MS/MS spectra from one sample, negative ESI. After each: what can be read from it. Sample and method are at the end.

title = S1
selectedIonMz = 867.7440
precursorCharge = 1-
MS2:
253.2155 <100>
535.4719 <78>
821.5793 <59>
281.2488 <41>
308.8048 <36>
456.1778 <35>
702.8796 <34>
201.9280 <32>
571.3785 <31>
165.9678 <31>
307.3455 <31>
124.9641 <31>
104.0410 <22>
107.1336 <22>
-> Tentative composition C56H99O6-. This scan alone may not settle the call. Some main peaks are unassigned, so the spectrum may be mixed. RT 414 s. Collision energy 35.

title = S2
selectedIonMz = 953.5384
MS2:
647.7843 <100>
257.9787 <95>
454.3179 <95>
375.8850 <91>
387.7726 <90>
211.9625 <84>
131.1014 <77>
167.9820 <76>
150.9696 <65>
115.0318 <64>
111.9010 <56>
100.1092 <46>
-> Tentative composition C48H83NaO15P-. Another ion of the same compound would help confirm this. Some main peaks are unassigned, so the spectrum may be mixed. RT 415 s. Collision energy 35.

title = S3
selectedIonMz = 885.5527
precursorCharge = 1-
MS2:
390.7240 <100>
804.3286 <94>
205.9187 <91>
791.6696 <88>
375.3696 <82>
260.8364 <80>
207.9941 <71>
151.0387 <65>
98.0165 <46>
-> Tentative composition C47H82O13P-. This scan alone may not settle the call. Some main peaks are unassigned, so the spectrum may be mixed. RT 416 s. Collision energy 35.

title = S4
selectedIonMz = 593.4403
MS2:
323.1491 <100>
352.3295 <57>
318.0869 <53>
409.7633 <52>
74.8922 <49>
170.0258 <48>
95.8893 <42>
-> Tentative composition C35H61O7-. Another ion of the same compound would help confirm this. Some main peaks are unassigned, so the spectrum may be mixed. RT 417 s. Collision energy 35.

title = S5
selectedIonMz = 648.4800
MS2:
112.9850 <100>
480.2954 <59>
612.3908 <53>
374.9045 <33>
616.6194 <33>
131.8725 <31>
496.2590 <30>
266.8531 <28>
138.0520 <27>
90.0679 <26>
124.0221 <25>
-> Composition C36H67NNaO7-; not identified further. Another ion of the same compound would help confirm this. Some main peaks are unassigned, so the spectrum may be mixed. The spectrum may be mixed. RT 417 s. Collision energy 35.

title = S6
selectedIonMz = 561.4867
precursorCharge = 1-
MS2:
279.2315 <100> [C18H31O2-]
280.2347 <87>
300.2604 <26>
299.2571 <25> [C18H35O3-]
281.2466 <23> [C18H33O2-]
440.0438 <14>
342.1421 <13>
-> [M-H]- of C36H66O4; probably 12-[(9Z,12Z)-octadeca-9,12-dienoyl]oxyoctadecanoic acid, CCCCCC=CCC=CCCCCCCCC(=O)OC(CCCCCC)CCCCCCCCCCC(=O)O or a near isomer. Confidence 0.75. RT 419 s. Collision energy 35.
Possible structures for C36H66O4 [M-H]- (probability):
  16% 12-[(9Z,12Z)-octadeca-9,12-dienoyl]oxyoctadecanoic acid, CCCCCC=CCC=CCCCCCCCC(=O)OC(CCCCCC)CCCCCCCCCCC(=O)O
  10% 10-[(9Z,12Z)-octadeca-9,12-dienoyl]oxyoctadecanoic acid, CCCCCC=CCC=CCCCCCCCC(=O)OC(CCCCCCCC)CCCCCCCCC(=O)O
  10% 8-[(9Z,12Z)-octadeca-9,12-dienoyl]oxyoctadecanoic acid, CCCCCC=CCC=CCCCCCCCC(=O)OC(CCCCCCCCCC)CCCCCCC(=O)O
  10% 7-[(9Z,12Z)-octadeca-9,12-dienoyl]oxyoctadecanoic acid, CCCCCC=CCC=CCCCCCCCC(=O)OC(CCCCCCCCCCC)CCCCCC(=O)O
  8% 14-[(9Z,12Z)-octadeca-9,12-dienoyl]oxyoctadecanoic acid, CCCCCC=CCC=CCCCCCCCC(=O)OC(CCCC)CCCCCCCCCCCCC(=O)O
  46% none of these

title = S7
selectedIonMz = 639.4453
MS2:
217.1587 <100> [C15H21O-]
235.1698 <89> [C15H23O2-]
279.1577 <87> [C16H23O4-]
225.1484 <72> [C13H21O3-]
566.2516 <55>
593.6852 <55>
183.1746 <50> [C12H23O-]
125.1210 <48>
588.8789 <48>
80.0124 <48>
-> Tentative composition C36H63O9-. Another ion of the same compound would help confirm this. Confidence 0.78. RT 419 s. Collision energy 35.

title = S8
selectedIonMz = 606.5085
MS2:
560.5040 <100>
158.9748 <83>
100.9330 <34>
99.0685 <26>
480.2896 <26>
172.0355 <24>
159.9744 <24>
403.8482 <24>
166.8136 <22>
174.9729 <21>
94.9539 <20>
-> Tentative composition C37H68NO5-. Some main peaks are unassigned, so the spectrum may be mixed. The spectrum may be mixed. RT 419 s. Collision energy 35.

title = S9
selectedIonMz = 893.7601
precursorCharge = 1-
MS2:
561.4854 <100> [C36H65O4-]
279.2310 <96> [C18H31O2-]
307.3818 <27>
416.9963 <27>
862.6203 <27>
299.2574 <23> [C18H35O3-]
189.0940 <23>
471.6873 <22>
453.6799 <22>
641.7650 <21>
310.2850 <20>
306.8603 <19>
138.8288 <18>
107.0823 <13>
-> Tentative composition C58H101O6-. RT 420 s. Collision energy 35.

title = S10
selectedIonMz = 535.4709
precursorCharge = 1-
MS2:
253.2161 <100> [C16H29O2-]
535.4715 <89> [precursor]
281.2472 <44> [C18H33O2-]
89.0238 <39> [C3H5O3-]
299.2585 <22> [C18H35O3-]
158.9748 <19>
350.8155 <15>
290.0066 <15>
107.9714 <14>
473.4477 <14>
193.9061 <13>
137.9306 <13>
329.1585 <13>
363.0121 <13>
-> Tentative composition C34H63O4-. This scan alone may not settle the call. Confidence 0.73. RT 420 s. Collision energy 35.

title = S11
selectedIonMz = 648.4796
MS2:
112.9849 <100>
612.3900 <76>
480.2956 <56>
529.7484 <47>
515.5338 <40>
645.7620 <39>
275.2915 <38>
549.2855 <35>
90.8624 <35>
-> Tentative composition C36H67NNaO7-. Another ion of the same compound would help confirm this. Some main peaks are unassigned, so the spectrum may be mixed. The spectrum may be mixed. RT 421 s. Collision energy 35.

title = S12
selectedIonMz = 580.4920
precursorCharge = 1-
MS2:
535.4756 <100> [C34H63O4- loss of CH3NO]
253.2161 <78> [C16H29O2-]
281.2471 <27> [C18H33O2-]
299.2572 <16> [C18H35O3-]
487.8444 <11>
99.1297 <8>
221.8220 <8>
-> Composition C35H66NO5-; not identified further. This scan alone may not settle the call. Confidence 0.97. RT 421 s. Collision energy 35.

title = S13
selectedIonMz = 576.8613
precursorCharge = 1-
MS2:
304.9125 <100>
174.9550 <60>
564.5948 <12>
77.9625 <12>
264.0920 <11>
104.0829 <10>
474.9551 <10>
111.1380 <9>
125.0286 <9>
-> Likely inorganic or metal-containing ion. Confidence 0.65. RT 423 s. Collision energy 35.

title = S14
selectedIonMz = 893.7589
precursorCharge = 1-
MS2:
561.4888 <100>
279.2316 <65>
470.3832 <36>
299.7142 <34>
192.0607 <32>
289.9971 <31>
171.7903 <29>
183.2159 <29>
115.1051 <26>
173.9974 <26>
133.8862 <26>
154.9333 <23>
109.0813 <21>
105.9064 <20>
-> Tentative composition C58H101O6-. This scan alone may not settle the call. Some main peaks are unassigned, so the spectrum may be mixed. RT 424 s. Collision energy 35.

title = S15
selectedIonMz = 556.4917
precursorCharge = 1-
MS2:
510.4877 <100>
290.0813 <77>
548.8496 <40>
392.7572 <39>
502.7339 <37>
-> Tentative composition C33H66NO5-. RT 424 s. Collision energy 35.

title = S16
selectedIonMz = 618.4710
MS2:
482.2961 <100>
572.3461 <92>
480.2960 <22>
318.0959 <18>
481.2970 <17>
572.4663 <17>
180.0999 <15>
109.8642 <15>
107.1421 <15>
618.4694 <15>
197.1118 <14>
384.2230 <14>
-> Composition C37H64NO6-; not identified further. This scan alone may not settle the call. Some main peaks are unassigned, so the spectrum may be mixed. The spectrum may be mixed. RT 424 s. Collision energy 35.

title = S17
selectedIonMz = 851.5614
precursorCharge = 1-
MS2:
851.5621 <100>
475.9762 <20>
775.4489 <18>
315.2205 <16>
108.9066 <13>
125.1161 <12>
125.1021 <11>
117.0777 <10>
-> Composition C44H84O13P-; not identified further. This scan alone may not settle the call. RT 425 s. Collision energy 35.

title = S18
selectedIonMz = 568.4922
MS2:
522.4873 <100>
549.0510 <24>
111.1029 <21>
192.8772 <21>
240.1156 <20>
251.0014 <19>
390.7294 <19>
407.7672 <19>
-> Tentative composition C34H66NO5-. Some main peaks are unassigned, so the spectrum may be mixed. RT 426 s. Collision energy 35.

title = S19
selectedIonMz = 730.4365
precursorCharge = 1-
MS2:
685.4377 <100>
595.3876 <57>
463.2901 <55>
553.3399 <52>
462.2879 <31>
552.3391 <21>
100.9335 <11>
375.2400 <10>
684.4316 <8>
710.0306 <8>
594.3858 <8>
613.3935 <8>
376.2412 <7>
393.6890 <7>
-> No formula scored well. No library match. RT 427 s. Collision energy 35.

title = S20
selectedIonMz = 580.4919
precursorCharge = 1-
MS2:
534.4868 <100> [C34H64NO3- loss of CH2O2]
277.1811 <20> [C17H25O3-]
273.2776 <17> [C17H37O2-]
278.2473 <16> [C18H32NO-]
535.9385 <16>
85.0190 <16>
75.9014 <15>
155.0774 <15>
-> Tentative composition C35H66NO5-. Confidence 0.78. RT 428 s. Collision energy 35.

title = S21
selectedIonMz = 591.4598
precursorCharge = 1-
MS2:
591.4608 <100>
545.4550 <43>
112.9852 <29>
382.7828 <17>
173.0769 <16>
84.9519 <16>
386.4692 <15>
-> Composition C36H63O6-; not identified further. This scan alone may not settle the call. RT 429 s. Collision energy 35.

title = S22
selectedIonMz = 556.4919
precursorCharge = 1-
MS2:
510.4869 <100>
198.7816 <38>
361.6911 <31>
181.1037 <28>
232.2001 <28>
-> Tentative composition C33H66NO5-. RT 430 s. Collision energy 35.

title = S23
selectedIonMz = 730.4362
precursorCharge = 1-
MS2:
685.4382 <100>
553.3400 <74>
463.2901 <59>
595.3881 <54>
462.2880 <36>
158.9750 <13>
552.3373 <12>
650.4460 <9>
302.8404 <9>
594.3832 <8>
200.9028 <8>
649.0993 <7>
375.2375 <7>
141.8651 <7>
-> Ranked ion formulas (unconfirmed): C37H64NO13- (76% of fragment height). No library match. RT 431 s. Collision energy 35.

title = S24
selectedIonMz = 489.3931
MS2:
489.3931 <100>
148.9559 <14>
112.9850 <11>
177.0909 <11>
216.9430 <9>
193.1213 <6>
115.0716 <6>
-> Tentative composition C31H53O4-. This scan alone may not settle the call. RT 431 s. Collision energy 35.

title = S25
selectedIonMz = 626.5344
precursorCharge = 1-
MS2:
580.5301 <100> [C36H70NO4- loss of CH2O2]
296.8787 <38>
236.1036 <31>
165.8398 <30>
270.7242 <29>
293.1741 <29> [C17H25O4-]
197.9022 <26>
-> Tentative composition C37H72NO6-. Confidence 0.69. RT 431 s. Collision energy 35.

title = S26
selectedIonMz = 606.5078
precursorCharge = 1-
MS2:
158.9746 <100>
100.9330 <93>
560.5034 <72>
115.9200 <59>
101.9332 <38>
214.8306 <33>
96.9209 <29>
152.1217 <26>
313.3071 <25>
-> Tentative composition C37H68NO5-. Some main peaks are unassigned, so the spectrum may be mixed. RT 432 s. Collision energy 35.

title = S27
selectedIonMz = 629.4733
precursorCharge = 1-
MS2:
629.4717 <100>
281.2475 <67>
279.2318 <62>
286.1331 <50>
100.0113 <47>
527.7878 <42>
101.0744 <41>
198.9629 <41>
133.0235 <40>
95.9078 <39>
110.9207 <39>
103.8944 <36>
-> Tentative composition C37H66NaO6-. Another ion of the same compound would help confirm this. Some main peaks are unassigned, so the spectrum may be mixed. RT 432 s. Collision energy 35.

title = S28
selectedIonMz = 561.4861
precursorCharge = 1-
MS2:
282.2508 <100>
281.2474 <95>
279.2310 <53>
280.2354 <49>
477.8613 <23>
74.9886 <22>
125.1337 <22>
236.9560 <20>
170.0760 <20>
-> Composition C36H65O4-; not identified further. Some main peaks are unassigned, so the spectrum may be mixed. RT 434 s. Collision energy 35.

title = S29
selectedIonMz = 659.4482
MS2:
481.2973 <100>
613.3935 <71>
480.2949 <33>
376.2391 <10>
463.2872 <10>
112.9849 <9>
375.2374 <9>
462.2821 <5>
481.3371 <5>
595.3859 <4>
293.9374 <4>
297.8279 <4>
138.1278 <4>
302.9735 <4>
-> Composition C37H64NaO8-; not identified further. Another ion of the same compound would help confirm this. Some main peaks are unassigned, so the spectrum may be mixed. The spectrum may be mixed. RT 435 s. Collision energy 35.

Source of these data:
Species: Homo sapiens
MS platform: Obitrap ID-X Tribrid
Material: tibial bone
Clinical group: deceased body donor
Method: HILIC, negative ESI, metabolomics
Decomposition stage: Skeletonised
Time: 790 days post-mortem
Study: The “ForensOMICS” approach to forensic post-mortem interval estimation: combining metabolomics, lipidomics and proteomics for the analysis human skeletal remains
